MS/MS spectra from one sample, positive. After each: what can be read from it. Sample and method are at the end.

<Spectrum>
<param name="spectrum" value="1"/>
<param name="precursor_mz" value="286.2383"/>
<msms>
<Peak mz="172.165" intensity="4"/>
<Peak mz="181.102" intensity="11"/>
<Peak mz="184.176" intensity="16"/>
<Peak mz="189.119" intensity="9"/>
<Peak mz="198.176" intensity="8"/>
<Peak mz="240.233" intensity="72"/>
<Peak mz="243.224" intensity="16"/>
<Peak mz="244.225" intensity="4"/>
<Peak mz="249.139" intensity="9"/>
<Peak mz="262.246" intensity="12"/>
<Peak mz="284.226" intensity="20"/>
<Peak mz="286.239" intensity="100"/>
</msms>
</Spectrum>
Mass differences fit CH2O2 to 240.233. Formula candidates: C16H32NO3+ (26% of fragment height). Top candidate: [M+H]+ of C16H31NO3. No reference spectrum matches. RT 4.4 min.

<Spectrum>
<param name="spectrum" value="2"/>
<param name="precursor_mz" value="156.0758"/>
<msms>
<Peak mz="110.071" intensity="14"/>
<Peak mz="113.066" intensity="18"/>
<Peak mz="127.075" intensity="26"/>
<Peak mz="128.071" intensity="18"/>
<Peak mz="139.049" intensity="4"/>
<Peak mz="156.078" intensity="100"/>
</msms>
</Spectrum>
Mass differences fit NH3 to 139.049, CH2O2 to 110.071. No formula scored well. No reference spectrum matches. RT 4.5 min.

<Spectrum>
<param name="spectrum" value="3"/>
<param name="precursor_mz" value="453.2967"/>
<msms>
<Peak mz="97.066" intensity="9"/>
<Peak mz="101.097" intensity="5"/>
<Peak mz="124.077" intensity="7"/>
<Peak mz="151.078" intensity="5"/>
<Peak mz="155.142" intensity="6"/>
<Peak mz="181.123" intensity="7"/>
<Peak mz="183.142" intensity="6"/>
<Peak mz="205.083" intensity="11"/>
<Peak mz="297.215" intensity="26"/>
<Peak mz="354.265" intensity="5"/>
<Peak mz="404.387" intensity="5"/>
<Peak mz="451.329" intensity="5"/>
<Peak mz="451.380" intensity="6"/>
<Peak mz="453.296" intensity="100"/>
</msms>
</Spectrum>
Small ions: 124.077 C7H10NO+, 101.097 C6H13O+. No formula scored well. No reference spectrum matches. RT 7.9 min.

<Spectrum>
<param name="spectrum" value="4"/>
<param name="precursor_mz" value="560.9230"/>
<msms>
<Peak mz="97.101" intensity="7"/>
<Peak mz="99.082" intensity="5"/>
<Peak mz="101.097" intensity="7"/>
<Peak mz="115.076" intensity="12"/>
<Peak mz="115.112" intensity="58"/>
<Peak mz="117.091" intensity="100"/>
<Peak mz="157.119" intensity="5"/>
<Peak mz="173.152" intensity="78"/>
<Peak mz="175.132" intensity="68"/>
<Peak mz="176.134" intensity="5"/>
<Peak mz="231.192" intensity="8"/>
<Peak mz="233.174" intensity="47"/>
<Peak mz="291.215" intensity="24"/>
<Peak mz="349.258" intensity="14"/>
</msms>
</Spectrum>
Small ions: 101.097 C6H13O+, 97.101 C7H13+. No formula scored well. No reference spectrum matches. RT 8.7 min.

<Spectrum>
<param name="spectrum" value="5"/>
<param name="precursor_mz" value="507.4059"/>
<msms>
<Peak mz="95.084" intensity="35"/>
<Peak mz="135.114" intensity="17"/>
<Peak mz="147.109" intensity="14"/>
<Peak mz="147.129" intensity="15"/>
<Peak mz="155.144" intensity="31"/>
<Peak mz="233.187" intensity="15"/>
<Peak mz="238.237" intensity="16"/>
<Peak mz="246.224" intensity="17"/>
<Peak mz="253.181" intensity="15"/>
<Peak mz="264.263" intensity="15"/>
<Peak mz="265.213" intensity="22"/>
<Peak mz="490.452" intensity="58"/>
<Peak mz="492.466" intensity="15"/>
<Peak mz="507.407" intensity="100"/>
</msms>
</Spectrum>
Small ions: 155.144 C10H19O+. No formula scored well. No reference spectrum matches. RT 8.9 min.

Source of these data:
Sample origin: Homo sapiens
MS platform: maXis
Preparation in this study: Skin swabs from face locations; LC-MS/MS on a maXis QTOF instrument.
Time: day 14, 4 hours after use
Material: facial skin swab
Treatment: Colgate facial cleanser
Project: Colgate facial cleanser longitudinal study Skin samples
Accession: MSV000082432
